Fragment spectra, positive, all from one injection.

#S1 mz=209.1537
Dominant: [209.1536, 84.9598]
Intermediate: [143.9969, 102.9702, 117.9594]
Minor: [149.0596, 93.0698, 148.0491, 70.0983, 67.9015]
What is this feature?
Best ion formula, uncertain: C13H21O2+. This scan alone may not settle the call. RT = 5.7 min

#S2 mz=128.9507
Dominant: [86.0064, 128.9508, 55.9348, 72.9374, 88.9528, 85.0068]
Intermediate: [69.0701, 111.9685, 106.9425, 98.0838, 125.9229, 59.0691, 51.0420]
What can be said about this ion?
Likely inorganic or metal-containing ion. (p = 0.80). RT = 5.7 min

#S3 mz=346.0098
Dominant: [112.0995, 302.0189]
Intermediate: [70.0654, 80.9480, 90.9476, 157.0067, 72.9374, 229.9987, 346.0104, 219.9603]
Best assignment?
Neutral losses: CO2 to 302.0189. By mass alone: 70.0654 C4H8N+. RT = 5.7 min

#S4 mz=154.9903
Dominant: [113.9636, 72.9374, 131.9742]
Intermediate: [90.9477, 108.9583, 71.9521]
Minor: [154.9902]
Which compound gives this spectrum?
Likely inorganic or metal-containing ion. (p = 0.80). RT = 5.8 min

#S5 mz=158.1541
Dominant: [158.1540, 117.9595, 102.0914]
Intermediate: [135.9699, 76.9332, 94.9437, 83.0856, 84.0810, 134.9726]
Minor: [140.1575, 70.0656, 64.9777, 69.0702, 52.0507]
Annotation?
Ion C9H20NO+, likely [M+H]+ of C9H19NO; structure open. RT = 5.8 min

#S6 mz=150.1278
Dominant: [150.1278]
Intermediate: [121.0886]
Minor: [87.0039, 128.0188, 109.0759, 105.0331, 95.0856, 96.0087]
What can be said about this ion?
Ion formula C10H16N+; adduct and structure open. RT = 5.8 min

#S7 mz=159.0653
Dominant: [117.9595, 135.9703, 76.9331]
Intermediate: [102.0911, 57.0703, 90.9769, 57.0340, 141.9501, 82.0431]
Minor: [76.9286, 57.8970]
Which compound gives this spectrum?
Likely inorganic or metal-containing ion. (p = 0.80). RT = 5.8 min

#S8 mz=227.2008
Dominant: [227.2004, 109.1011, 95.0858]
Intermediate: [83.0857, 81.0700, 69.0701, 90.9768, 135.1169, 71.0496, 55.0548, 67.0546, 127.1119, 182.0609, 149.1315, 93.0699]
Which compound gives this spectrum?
Ion C14H27O2+, likely [M+H]+ of C14H26O2; structure open. (p = 0.88). RT = 5.8 min.
Annotated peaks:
- m/z 55.0548 C4H7+
- m/z 67.0546 C5H7+
- m/z 69.0701 C5H9+
- m/z 71.0496 C4H7O+
- m/z 81.0700 C6H9+
- m/z 83.0857 C6H11+
- m/z 93.0699 C7H9+
- m/z 95.0858 C7H11+
- m/z 109.1011 C8H13+
- m/z 127.1119 C8H15O+
- m/z 149.1315 C11H17+
- m/z 227.2004 C14H27O2+ precursor
Structure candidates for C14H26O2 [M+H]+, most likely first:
- oxacyclopentadecan-8-one, O=C1CCCCCCCOCCCCCC1 (0.06)
- 14-hydroxytetradec-9-en-2-one, CC(=O)CCCCCCC=CCCCCO (0.05)
- tetradeca-5,9-diene-1,14-diol, OCCCCC=CCCC=CCCCCO (0.04)
- not listed (0.85)

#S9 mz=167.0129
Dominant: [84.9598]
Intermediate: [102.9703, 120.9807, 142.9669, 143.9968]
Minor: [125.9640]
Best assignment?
Likely inorganic or metal-containing ion. (p = 0.80). RT = 5.9 min

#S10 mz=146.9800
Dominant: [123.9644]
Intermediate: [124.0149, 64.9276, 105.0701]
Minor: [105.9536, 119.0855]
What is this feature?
Likely inorganic or metal-containing ion. This scan alone may not settle the call. (p = 0.67). RT = 5.9 min

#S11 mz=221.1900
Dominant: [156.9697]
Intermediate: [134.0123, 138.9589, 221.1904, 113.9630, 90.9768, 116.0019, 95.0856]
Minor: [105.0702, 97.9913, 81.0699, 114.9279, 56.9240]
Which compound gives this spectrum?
Best ion formula, uncertain: C15H25O+. Some main peaks are unassigned, so the spectrum may be mixed. RT = 5.9 min

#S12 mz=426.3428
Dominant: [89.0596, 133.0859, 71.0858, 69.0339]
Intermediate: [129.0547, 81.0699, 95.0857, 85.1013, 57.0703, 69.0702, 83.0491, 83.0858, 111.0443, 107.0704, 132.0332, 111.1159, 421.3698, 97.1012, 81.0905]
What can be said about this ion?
[M+NH4]+ of C21H44O7; a weak lead is CCCCCCCCCOCCOCCOCCOCCOCCOCCO or something close to it. Class: Organooxygen compounds. (p = 0.52). RT = 5.9 min.
Annotated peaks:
- m/z 57.0703 C4H9+
- m/z 69.0339 C4H5O+
- m/z 69.0702 C5H9+
- m/z 71.0858 C5H11+
- m/z 81.0699 C6H9+
- m/z 83.0491 C5H7O+
- m/z 83.0858 C6H11+
- m/z 85.1013 C6H13+
- m/z 89.0596 C4H9O2+
- m/z 95.0857 C7H11+
- m/z 97.1012 C7H13+
- m/z 107.0704 C4H11O3+
- m/z 111.0443 C6H7O2+
- m/z 111.1159 C8H15+
- m/z 129.0547 C6H9O3+
- m/z 133.0859 C6H13O3+
Structure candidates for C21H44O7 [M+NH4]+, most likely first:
- CCCCCCCCCOCCOCCOCCOCCOCCOCCO (0.41)
- CCC(C)CCCCCOCCOCCOCCOCCOCCOCCO (in silico) (0.03)
- not listed (0.56)

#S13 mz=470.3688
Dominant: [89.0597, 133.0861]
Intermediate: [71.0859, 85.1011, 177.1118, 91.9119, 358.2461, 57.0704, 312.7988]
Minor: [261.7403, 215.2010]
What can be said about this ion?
[M+NH4]+ of C23H48O8; a weak lead is CCCCCCCCCOCCOCCOCCOCCOCCOCCOCCO or something close to it. (p = 0.52). RT = 5.9 min.
Annotated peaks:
- m/z 57.0704 C4H9+
- m/z 71.0859 C5H11+
- m/z 85.1011 C6H13+
- m/z 89.0597 C4H9O2+
- m/z 133.0861 C6H13O3+
- m/z 177.1118 C8H17O4+
- m/z 215.2010 C13H27O2+
Structure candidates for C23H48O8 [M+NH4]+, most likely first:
- CCCCCCCCCOCCOCCOCCOCCOCCOCCOCCO (0.41)
- CCC(C)CCCCCOCCOCCOCCOCCOCCOCCOCCO (in silico) (0.03)
- CC(C)CCCCCCOCCOCCOCCOCCOCCOCCOCCO (in silico) (0.03)
- not listed (0.53)

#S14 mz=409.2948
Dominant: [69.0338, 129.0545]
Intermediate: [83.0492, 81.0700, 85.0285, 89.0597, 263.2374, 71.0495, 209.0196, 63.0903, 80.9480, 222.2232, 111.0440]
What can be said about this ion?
Ion formula C24H41O5+; adduct and structure open. This scan alone may not settle the call. (p = 0.95). RT = 5.9 min.
Annotated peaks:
- m/z 69.0338 C4H5O+
- m/z 71.0495 C4H7O+
- m/z 81.0700 C6H9+
- m/z 83.0492 C5H7O+
- m/z 85.0285 C4H5O2+
- m/z 111.0440 C6H7O2+
- m/z 129.0545 C6H9O3+
- m/z 263.2374 C18H31O+
Structure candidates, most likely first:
- CCCCCC=CCC=CCCCCCCCC(=O)OC1COC2C(O)COC12 as [M+H]+ (0.38)
- CCCCCCC(O)CC=CCCCCCCCC(=O)OC1COC2C(O)COC12 as [M+H-H2O]+ (0.04)
- CCCCCC=CCC=CCCCCCCCC(=O)OCC(O)C1OCC(O)C1O as [M+H-H2O]+ (0.03)
- not listed (0.55)

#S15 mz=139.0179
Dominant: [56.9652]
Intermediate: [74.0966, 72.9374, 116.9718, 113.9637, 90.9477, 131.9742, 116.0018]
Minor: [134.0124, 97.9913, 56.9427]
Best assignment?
Likely inorganic or metal-containing ion. (p = 0.80). RT = 6.0 min

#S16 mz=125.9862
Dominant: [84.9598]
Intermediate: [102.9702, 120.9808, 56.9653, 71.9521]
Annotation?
Likely calcium adduct ion: CaC3H4NO2+. (p = 0.65). RT = 6.0 min

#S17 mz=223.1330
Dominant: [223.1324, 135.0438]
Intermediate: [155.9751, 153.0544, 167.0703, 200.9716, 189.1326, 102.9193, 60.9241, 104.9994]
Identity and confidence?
Ion C13H19O3+, likely [M+H]+ of C13H18O3; structure open. This scan alone may not settle the call. (p = 0.83). RT = 6.0 min.
Annotated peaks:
- m/z 135.0438 C8H7O2+
- m/z 153.0544 C8H9O3+
- m/z 167.0703 C9H11O3+
- m/z 223.1324 C13H19O3+ precursor

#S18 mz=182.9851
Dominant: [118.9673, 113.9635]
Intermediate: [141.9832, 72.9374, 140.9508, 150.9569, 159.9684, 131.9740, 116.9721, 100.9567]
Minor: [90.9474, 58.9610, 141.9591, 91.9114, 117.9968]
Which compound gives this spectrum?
Likely inorganic or metal-containing ion. (p = 0.80). RT = 6.1 min

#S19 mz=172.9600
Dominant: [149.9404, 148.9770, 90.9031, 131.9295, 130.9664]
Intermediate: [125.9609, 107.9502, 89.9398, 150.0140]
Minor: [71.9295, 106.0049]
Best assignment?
Likely inorganic or metal-containing ion. (p = 0.80). RT = 6.2 min

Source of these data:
Organism: Homo sapiens
MS platform: Q Exactive
Preparation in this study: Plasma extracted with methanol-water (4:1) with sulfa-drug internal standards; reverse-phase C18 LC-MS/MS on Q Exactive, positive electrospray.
Sampling clock time: 11:15
Clinical group: sleep deprivation
Extract: methanol-water (4:1)
Time: Visit2
Material: blood plasma
Method: C18 positive mode Q Exactive
Dataset: ONR Primary - Human-Plasma
Tags: GNPS, metabolomics, sleep, humans
Repository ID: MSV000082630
